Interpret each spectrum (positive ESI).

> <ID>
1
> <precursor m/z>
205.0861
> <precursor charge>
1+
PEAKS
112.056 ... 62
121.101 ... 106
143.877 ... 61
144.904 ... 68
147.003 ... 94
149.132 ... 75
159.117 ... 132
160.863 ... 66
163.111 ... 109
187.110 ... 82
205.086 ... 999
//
Ion formula probably C12H13O3+. A better scan would help confirm this. RT 10.7 min.

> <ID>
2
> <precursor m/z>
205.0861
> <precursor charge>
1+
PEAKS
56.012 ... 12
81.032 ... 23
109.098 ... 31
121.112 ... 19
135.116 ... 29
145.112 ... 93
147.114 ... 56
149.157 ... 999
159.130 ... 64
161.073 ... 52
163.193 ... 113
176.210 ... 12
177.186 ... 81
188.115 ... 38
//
Ion formula probably C12H13O3+. A better scan would help confirm this. Some main peaks are unassigned, so the spectrum may be mixed. RT 10.7 min.

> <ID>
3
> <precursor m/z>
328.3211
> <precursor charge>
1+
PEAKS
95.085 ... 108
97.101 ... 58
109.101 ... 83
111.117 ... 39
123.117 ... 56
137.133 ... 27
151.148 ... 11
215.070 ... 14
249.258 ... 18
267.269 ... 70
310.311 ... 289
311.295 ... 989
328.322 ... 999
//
Likely NAE 18:0, CCCCCCCCCCCCCCCCCC(=O)NCCO or a close isomer (C20H41NO2, [M+H]+). Class: Organonitrogen compounds. RT 10.8 min.
Fragment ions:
  95.085: C7H11+
  97.101: C7H13+
  109.101: C8H13+
  123.117: C9H15+
  267.269: C18H35O+ (loss of C2H7NO)
  310.311: C20H40NO+ (loss of H2O)
  311.295: C20H39O2+ (loss of NH3)
  328.322: C20H42NO2+ (precursor)
Possible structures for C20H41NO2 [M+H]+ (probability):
  NAE 18:0, CCCCCCCCCCCCCCCCCC(=O)NCCO 70%
  none of these 30%

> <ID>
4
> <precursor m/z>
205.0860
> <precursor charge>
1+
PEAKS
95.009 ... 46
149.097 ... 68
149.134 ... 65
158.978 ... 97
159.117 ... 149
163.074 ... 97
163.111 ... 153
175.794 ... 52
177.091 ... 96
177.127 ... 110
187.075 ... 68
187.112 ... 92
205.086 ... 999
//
Ion formula probably C12H13O3+. A better scan would help confirm this. RT 10.8 min.

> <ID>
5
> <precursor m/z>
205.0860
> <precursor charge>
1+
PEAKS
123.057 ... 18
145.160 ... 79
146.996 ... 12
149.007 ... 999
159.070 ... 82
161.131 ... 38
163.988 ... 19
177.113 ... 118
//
Ion formula probably C12H13O3+. A better scan would help confirm this. Some main peaks are unassigned, so the spectrum may be mixed. RT 10.8 min.

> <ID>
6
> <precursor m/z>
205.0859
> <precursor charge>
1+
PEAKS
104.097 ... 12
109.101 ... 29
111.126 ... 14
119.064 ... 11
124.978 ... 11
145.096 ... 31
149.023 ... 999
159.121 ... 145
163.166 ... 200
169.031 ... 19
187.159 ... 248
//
Likely formula C12H12O3 ([M+H]+, ion C12H13O3+). RT 11.0 min.
Fragment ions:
  149.023: C8H5O3+ (loss of C4H8)

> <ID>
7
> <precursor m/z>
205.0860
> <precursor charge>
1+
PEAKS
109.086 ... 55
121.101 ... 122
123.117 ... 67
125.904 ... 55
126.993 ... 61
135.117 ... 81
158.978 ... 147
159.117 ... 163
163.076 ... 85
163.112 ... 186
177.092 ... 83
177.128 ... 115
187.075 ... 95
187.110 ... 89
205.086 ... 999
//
Ion formula probably C12H13O3+. A better scan would help confirm this. RT 11.2 min.

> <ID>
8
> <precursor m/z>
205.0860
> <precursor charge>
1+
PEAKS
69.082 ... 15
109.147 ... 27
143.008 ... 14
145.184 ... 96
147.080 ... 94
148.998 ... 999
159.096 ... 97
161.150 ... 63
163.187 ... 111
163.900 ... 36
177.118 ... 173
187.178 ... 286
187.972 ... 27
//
Ion formula probably C12H13O3+. A better scan would help confirm this. Some main peaks are unassigned, so the spectrum may be mixed. RT 11.2 min.

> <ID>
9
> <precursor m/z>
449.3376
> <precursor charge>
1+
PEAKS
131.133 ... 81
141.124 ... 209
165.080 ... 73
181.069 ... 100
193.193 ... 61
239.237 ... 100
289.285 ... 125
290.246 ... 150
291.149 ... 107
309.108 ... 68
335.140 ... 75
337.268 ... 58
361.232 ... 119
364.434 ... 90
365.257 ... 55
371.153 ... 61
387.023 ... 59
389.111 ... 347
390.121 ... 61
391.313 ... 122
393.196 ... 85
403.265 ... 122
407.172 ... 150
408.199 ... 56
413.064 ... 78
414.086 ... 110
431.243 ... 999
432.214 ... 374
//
Ion formula probably C26H45N2O4+. A better scan would help confirm this. Some main peaks are unassigned, so the spectrum may be mixed. RT 11.2 min.

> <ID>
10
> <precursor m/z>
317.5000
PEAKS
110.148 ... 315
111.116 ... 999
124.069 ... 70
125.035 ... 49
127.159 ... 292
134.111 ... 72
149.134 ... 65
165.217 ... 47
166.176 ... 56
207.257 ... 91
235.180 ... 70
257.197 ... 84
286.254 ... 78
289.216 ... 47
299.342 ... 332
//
Small ions: 111.116 C8H15+. No formula scored well. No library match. RT 11.3 min.

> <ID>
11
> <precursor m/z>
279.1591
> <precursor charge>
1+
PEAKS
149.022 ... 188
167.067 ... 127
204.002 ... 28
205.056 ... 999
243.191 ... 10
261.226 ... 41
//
The ion is C16H23O4+. Some main peaks are unassigned, so the spectrum may be mixed. RT 11.3 min.

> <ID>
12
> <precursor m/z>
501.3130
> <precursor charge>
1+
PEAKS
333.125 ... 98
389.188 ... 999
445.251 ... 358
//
Likely formula C30H45O4P ([M+H]+, ion C30H46O4P+). RT 11.5 min.
Fragment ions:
  333.125: C18H22O4P+
  389.188: C22H30O4P+
  445.251: C26H38O4P+ (loss of C4H8)
Possible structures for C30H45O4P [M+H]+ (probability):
  CC1c2cc(C(C)(C)C)cc(C(C)(C)C)c2OP(=O)(O)Oc2c1cc(C(C)(C)C)cc2C(C)(C)C 22%
  Cc1c(C(C)(C)C)cc(C(C)(C)C)c2c1-c1c(C)c(C(C)(C)C)cc(C(C)(C)C)c1OP(=O)(O)O2 6%
  CC(C)(C)c1cc2c(c(C(C)(C)C)c1)OP(=O)(O)Oc1c(cc(C(C)(C)C)cc1C(C)(C)C)CC2 4%
  none of these 68%

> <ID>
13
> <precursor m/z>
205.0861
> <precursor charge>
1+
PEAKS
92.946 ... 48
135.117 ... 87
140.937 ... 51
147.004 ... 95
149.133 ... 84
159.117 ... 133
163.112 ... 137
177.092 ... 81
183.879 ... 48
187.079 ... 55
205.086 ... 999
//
Ion formula probably C12H13O3+. A better scan would help confirm this. RT 11.5 min.

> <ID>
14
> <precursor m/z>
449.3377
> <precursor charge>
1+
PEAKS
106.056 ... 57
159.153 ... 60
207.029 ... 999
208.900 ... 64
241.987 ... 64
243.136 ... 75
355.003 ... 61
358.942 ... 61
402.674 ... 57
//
Ion formula probably C26H45N2O4+. A better scan would help confirm this. Some main peaks are unassigned, so the spectrum may be mixed. RT 11.5 min.

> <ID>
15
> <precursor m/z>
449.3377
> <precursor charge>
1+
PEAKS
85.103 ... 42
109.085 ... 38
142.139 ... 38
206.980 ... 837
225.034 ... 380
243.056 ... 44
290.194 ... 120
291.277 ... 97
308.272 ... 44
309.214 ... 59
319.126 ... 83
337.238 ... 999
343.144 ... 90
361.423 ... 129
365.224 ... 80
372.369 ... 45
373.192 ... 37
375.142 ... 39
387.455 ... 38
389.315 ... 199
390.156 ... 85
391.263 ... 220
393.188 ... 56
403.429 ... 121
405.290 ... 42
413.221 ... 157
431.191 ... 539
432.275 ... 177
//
Ion formula probably C26H45N2O4+. RT 11.5 min.

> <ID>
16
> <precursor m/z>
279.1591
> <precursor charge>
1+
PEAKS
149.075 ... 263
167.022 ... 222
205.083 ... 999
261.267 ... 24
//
The ion is C16H23O4+. A better scan would help confirm this. Some main peaks are unassigned, so the spectrum may be mixed. RT 11.6 min.

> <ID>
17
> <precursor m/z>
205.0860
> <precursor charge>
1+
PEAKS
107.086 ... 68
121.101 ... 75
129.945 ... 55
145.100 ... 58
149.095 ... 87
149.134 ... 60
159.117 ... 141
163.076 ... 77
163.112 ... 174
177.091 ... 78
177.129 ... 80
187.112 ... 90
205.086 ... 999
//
Ion formula probably C12H13O3+. A better scan would help confirm this. RT 11.6 min.

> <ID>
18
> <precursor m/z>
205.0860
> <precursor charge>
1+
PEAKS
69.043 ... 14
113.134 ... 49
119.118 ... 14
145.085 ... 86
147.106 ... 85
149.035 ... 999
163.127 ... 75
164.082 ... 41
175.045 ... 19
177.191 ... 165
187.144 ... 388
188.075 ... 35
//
Ion formula probably C12H13O3+. A better scan would help confirm this. Some main peaks are unassigned, so the spectrum may be mixed. RT 11.7 min.

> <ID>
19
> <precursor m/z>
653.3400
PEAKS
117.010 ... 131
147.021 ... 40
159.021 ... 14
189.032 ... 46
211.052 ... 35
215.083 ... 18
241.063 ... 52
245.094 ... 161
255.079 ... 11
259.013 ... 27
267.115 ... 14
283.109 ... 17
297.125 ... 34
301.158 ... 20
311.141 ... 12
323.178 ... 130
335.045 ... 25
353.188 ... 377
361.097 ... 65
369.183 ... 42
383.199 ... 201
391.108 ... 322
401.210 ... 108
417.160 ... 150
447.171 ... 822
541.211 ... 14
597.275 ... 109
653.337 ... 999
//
Ion formula probably C34H55O8P2+. RT 11.8 min.
Fragment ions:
  147.021: C5H8O3P+
  189.032: C7H10O4P+
  211.052: C10H12O3P+
  241.063: C11H14O4P+
  245.094: C11H18O4P+
  297.125: C15H22O4P+
  361.097: C15H23O6P2+
  369.183: C19H30O5P+
  383.199: C20H32O5P+
  391.108: C16H25O7P2+
  417.160: C19H31O6P2+
  447.171: C20H33O7P2+
  597.275: C30H47O8P2+ (loss of C4H8)
  653.337: C34H55O8P2+ (precursor)

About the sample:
Organism: Homo sapiens
MS platform: LTQ Velos ETD
Study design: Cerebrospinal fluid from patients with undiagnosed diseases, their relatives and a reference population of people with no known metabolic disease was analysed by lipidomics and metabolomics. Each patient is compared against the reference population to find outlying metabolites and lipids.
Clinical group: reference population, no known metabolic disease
Method: LC-MS/MS lipidomics, positive mode
Material: cerebrospinal fluid
Project: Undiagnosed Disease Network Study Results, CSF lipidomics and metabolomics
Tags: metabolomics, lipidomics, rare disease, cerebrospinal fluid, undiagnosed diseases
